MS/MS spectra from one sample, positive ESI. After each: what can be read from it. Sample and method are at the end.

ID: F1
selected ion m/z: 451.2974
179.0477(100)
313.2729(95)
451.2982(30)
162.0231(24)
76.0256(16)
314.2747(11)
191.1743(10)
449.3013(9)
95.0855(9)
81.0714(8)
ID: Tentative composition C25H43N2O3S+. A better scan would help confirm this. Confidence 0.79. Eluted at 7.4 min.
Peak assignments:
  451.2982 precursor
  313.2729 C19H37O3+
  179.0477 C5H11N2O3S+
  95.0855 C7H11+
Candidates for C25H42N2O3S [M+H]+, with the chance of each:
  S-[(2E,6E,10E)-geranylgeranyl]-cysteinylglycine, CC(C)=CCCC(C)=CCCC(C)=CCCC(C)=CCSCC(N)C(=O)NCC(=O)O: 22%
  none of these: 78%

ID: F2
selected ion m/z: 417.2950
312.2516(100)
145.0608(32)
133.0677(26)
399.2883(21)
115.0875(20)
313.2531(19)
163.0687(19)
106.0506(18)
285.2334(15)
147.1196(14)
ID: Tentative composition C21H41N2O6+. Eluted at 7.2 min.

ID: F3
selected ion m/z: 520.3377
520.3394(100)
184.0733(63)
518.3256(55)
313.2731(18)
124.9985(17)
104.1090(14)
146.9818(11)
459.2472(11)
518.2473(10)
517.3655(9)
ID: Tentatively the lipid LPC 18:2 (C26H50NO7P, [M+H]+). Eluted at 7.4 min.

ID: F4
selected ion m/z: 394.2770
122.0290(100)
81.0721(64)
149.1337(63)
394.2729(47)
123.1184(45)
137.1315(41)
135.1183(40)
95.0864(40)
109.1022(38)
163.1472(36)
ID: Composition C23H40NO2S+; not identified further. A better scan would help confirm this. Eluted at 7.6 min.

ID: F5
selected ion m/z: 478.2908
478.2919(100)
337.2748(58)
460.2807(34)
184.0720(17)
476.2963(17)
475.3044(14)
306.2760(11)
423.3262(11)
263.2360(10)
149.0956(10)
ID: Tentative composition C23H45NO7P+. Confidence 0.73. Eluted at 7.2 min.
Peak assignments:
  478.2919 precursor
  460.2807 C23H43NO6P+ loss of H2O
  337.2748 C21H37O3+
  263.2360 C18H31O+
  149.0956 C10H13O+

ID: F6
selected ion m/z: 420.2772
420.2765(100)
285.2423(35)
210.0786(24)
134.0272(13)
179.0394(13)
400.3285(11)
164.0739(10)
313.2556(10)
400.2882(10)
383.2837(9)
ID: Ion C21H42NO5S+, likely [M+H]+ of C21H41NO5S; structure open. A better scan would help confirm this. Confidence 0.74. Eluted at 7.1 min.
Peak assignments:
  420.2765 precursor
  313.2556 C19H37OS+
  285.2423 C17H33O3+
  210.0786 C7H16NO4S+
  179.0394 C9H9NOS+•
  164.0739 C6H14NO2S+
  134.0272 C4H8NO2S+
Candidates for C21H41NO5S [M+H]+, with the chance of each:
  CCCCCCCCCCCCCC(=O)OCC(O)CSCC(NC)C(=O)O (in silico): 11%
  none of these: 89%

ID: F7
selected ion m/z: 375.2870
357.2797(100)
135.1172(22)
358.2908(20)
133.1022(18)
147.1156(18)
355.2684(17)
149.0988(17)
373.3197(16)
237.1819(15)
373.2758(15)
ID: Composition C24H39O3+; not identified further. A better scan would help confirm this. Eluted at 7.0 min.

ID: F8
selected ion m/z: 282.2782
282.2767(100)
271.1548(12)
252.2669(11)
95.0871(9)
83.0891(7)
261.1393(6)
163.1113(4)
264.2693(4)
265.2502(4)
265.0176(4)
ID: Neutral losses: H2O to 264.2693. Eluted at 6.9 min.

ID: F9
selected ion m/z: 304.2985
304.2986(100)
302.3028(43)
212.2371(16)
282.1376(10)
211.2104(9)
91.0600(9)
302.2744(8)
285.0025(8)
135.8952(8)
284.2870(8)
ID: Tentative composition C21H38N+. Eluted at 7.3 min.

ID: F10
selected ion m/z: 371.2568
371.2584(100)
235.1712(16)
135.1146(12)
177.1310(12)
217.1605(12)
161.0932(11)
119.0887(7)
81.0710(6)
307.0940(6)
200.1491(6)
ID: Tentative composition C24H35O3+. Eluted at 7.3 min.

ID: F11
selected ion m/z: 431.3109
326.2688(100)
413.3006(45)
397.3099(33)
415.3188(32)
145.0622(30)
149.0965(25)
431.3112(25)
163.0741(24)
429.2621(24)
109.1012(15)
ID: Tentative composition C22H43N2O6+. Confidence 0.59. Eluted at 7.5 min.
Peak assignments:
  431.3112 precursor
  413.3006 C22H41N2O5+ loss of H2O
  326.2688 C19H36NO3+
  149.0965 C10H13O+
  109.1012 C8H13+

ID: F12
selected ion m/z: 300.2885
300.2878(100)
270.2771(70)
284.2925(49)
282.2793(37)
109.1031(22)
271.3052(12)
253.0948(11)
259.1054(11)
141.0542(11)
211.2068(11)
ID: Neutral losses: H2O to 282.2793. Eluted at 7.3 min.

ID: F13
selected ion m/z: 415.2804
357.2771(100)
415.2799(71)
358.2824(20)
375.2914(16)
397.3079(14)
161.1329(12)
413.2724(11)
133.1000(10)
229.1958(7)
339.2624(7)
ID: Tentatively ChenoDeoxyCholic acid, CC(CCC(=O)O)C1CCC2C3C(O)CC4CC(O)CCC4(C)C3CCC12C or a related isomer (C24H40O4, [M+Na]+). Likely class: Steroids and steroid derivatives. A better scan would help confirm this. Confidence 0.52. Eluted at 6.9 min.
Peak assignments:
  415.2799 precursor
  357.2771 C22H38NaO2+ loss of C2H2O2
  229.1958 C17H25+
  161.1329 C12H17+
Candidates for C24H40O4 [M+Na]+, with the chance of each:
  Deoxycholic acid, CC(CCC(=O)O)C1CCC2C3CCC4CC(O)CCC4(C)C3CC(O)C12C: 6%
  ChenoDeoxyCholic acid, CC(CCC(=O)O)C1CCC2C3C(O)CC4CC(O)CCC4(C)C3CCC12C: 6%
  none of these: 88%

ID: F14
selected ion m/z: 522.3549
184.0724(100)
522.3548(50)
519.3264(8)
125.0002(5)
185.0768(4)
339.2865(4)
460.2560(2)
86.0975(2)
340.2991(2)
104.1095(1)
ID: Composition C26H53NO7P+; not identified further. Likely class: Glycerophospholipids. A better scan would help confirm this. Confidence 0.95. Eluted at 7.6 min.
Peak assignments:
  522.3548 precursor
  184.0724 C5H15NO4P+
  125.0002 C2H6O4P+

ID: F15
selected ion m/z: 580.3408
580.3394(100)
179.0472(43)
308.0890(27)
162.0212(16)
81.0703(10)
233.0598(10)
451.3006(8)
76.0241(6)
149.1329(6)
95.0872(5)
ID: Tentatively CC(C)=CCCC(C)=CCCC(C)=CCCC(C)=CCSCC(NC(=O)CCC(N)C(=O)O)C(=O)NCC(=O)O or a related isomer (C30H49N3O6S, [M+H]+). Likely class: Carboxylic acids and derivatives. Confidence 0.63. Eluted at 7.3 min.
Peak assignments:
  580.3394 precursor
  451.3006 C25H43N2O3S+
  308.0890 C13H14N3O6+
  149.1329 C11H17+
  81.0703 C6H9+
Candidates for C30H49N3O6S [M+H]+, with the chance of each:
  CC(C)=CCCC(C)=CCCC(C)=CCCC(C)=CCSCC(NC(=O)CCC(N)C(=O)O)C(=O)NCC(=O)O: 63%
  CC(C)=CCCC(C)=CCCC(C)=CCCC(C)=CCNC(CCC(=O)NC(CS)C(=O)NCC(=O)O)C(=O)O: 9%
  none of these: 28%

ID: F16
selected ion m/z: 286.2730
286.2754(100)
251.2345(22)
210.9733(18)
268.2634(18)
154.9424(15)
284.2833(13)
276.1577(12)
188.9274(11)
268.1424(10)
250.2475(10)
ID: Tentative composition C17H36NO2+. Eluted at 7.0 min.

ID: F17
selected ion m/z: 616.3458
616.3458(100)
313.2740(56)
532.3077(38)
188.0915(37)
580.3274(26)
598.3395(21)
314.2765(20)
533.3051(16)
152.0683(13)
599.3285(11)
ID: Ion C27H55NO12P+, likely [M+H]+ of C27H54NO12P; structure open. Likely class: Glycerophospholipids. Confidence 0.83. Eluted at 7.2 min.
Peak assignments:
  616.3458 precursor
  580.3274 C27H51NO10P+ loss of 2 H2O
  313.2740 C19H37O3+
  188.0915 C8H14NO4+
Candidates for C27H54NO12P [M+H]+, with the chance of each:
  CCCCCCCCCCCCCCCC(=O)OCC(O)COP(=O)(O)OCCNCC1(O)OCC(O)C(O)C1O: 34%
  CCCCCCCCCCCCCCCC(=O)OC(CO)COP(=O)(O)OCCNCC1(O)OCC(O)C(O)C1O: 12%
  none of these: 54%

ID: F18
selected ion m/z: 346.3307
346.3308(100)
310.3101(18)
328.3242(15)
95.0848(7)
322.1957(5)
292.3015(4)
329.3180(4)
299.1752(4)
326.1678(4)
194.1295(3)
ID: Composition C20H44NO3+; not identified further. Eluted at 7.5 min.

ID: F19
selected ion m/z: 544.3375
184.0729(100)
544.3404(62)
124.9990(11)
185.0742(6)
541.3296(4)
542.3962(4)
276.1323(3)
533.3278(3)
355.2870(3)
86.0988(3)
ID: Ion C28H51NO7P+, likely [M+H]+ of C28H50NO7P; structure open. A better scan would help confirm this. Confidence 0.85. Eluted at 7.1 min.
Peak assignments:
  544.3404 precursor
  184.0729 C5H15NO4P+
  124.9990 C2H6O4P+

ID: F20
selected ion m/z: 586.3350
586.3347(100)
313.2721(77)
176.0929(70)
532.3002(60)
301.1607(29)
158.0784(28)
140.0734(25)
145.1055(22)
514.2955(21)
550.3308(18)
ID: Tentative composition C26H53NO11P+. A better scan would help confirm this. Eluted at 7.4 min.

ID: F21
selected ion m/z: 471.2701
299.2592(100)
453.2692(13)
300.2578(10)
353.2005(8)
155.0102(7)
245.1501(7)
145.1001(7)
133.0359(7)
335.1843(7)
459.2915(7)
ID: Likely the lipid LPG 15:0 (C21H43O9P, [M+H]+). Confidence 0.75. Eluted at 7.2 min.
Peak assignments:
  335.1843 C19H27O5+
  299.2592 C18H35O3+
  155.0102 C3H8O5P+

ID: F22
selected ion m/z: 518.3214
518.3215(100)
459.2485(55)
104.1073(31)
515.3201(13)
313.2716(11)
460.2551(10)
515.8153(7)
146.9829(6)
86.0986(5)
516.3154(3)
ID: Tentatively the lipid LPC 16:0 (C24H50NO7P, [M+Na]+). Confidence 0.66. Eluted at 7.5 min.
Peak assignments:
  518.3215 precursor
  459.2485 C21H41NaO7P+ loss of C3H9N
  104.1073 C5H14NO+

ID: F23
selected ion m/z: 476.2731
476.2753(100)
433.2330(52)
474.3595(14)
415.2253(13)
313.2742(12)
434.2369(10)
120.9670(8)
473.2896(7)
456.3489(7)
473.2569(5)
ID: Likely the lipid LPE 16:0 (C21H44NO7P, [M+Na]+). Confidence 0.75. Eluted at 7.5 min.
Peak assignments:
  476.2753 precursor
  433.2330 C19H39NaO7P+ loss of C2H5N
  313.2742 C19H37O3+

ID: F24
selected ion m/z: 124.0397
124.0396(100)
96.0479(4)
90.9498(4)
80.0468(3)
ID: Tentative composition C6H6NO2+. A better scan would help confirm this. Eluted at 7.1 min.

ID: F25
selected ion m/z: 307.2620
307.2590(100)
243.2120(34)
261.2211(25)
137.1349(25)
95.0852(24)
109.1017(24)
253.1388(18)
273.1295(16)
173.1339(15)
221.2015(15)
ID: Neutral losses: C2H6O to 261.2211. By mass alone: 109.1017 C8H13+, 95.0852 C7H11+. Eluted at 6.9 min.

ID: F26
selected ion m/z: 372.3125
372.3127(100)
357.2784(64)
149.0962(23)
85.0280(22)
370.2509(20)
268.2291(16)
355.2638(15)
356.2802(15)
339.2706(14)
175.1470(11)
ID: By mass alone: 149.0962 C10H13O+, 85.0280 C4H5O2+. Eluted at 7.0 min.

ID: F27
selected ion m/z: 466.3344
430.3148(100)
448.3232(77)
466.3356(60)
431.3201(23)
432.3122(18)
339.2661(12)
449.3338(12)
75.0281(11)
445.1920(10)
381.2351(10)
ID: Composition C27H48NO3S+; not identified further. A better scan would help confirm this. Confidence 0.93. Eluted at 7.0 min.
Peak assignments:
  466.3356 precursor
  449.3338 C27H47NO2S+•
  448.3232 C27H46NO2S+ loss of H2O
  430.3148 C27H44NOS+ loss of 2 H2O

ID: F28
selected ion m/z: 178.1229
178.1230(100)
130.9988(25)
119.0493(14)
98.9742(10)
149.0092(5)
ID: Composition C11H16NO+; not identified further. A better scan would help confirm this. Eluted at 7.6 min.

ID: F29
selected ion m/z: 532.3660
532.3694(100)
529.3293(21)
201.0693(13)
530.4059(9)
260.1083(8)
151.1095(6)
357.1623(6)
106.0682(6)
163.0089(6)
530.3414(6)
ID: Unknown. Eluted at 7.4 min.

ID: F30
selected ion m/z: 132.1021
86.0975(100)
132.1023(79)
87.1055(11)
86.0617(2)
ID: Tentative composition C6H14NO2+. Eluted at 7.7 min.

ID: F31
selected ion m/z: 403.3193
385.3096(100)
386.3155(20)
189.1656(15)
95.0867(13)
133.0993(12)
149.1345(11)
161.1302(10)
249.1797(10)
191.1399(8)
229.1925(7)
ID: Composition C26H43O3+; not identified further. A better scan would help confirm this. Confidence 0.97. Eluted at 7.6 min.
Peak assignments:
  385.3096 C26H41O2+ loss of H2O
Candidates, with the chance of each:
  CC(CCC(C)C1CCC2C3CC=C4CC(O)CCC4(C)C3CCC12C)C(=O)O as [M+H]+: 13%
  CC(CC(C)C1CCC2C3C(O)C(C)C4CC(O)CCC4(C)C3CCC12C)C(=O)O as [M+H-H2O]+: 7%
  none of these: 80%

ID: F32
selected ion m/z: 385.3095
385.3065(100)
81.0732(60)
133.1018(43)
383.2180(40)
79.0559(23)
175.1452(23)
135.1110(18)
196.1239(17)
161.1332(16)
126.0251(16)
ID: By mass alone: 161.1332 C12H17+, 133.1018 C10H13+. Eluted at 7.6 min.

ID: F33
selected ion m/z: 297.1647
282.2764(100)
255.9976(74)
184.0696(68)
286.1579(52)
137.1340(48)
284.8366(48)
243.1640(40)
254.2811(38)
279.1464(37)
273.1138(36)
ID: Unknown. Eluted at 7.5 min.

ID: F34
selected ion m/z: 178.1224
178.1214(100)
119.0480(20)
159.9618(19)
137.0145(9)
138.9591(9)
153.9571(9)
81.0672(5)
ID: Tentative composition C11H16NO+. Eluted at 7.0 min.

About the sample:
Species: Mus musculus
Instrument: maXis
Preparation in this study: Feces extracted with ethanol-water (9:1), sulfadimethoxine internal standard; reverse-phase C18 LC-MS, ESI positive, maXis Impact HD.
Sample metadata: health: NASH driven HCC, TGFbRflox/flox; material: feces; treatment: high-fat diet; method: reverse phase C18, ESI positive, maXis Impact HD; strain: FVB; time: 5 months; extract: ethanol-water (9:1); antibiotics: none
Title: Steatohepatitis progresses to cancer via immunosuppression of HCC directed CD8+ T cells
